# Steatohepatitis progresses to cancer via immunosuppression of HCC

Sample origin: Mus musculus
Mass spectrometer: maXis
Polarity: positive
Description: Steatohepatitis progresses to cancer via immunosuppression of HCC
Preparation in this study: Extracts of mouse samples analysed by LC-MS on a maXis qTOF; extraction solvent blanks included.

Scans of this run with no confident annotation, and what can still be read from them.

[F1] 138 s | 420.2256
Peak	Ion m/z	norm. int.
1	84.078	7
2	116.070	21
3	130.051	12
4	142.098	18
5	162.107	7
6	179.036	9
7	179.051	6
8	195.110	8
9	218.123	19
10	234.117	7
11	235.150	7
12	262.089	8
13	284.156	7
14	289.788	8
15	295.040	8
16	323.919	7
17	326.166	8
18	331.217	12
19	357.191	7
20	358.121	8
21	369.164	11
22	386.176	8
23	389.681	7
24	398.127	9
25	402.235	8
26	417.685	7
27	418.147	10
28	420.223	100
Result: Best ion formula, uncertain: C20H30N5O5+. A better scan would help confirm this.

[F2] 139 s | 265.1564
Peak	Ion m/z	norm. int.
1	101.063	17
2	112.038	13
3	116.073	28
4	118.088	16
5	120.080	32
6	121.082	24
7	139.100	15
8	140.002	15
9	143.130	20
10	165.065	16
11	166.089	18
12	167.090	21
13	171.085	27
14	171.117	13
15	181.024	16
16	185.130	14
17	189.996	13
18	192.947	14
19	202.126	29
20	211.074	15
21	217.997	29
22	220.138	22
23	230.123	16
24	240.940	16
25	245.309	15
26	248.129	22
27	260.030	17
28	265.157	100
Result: Precursor loses NH3 to 248.129. Composition C14H21N2O3+; not identified further. A better scan would help confirm this.

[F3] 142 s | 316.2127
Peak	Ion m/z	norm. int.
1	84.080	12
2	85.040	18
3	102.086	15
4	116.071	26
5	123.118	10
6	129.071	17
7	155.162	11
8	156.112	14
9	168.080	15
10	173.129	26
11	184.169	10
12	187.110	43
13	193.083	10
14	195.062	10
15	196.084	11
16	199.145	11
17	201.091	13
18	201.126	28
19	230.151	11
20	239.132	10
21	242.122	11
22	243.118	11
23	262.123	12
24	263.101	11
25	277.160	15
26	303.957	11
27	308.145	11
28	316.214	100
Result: Precursor loses C5H8O4 to 184.169. Best ion formula, uncertain: C16H30NO5+. A better scan would help confirm this.
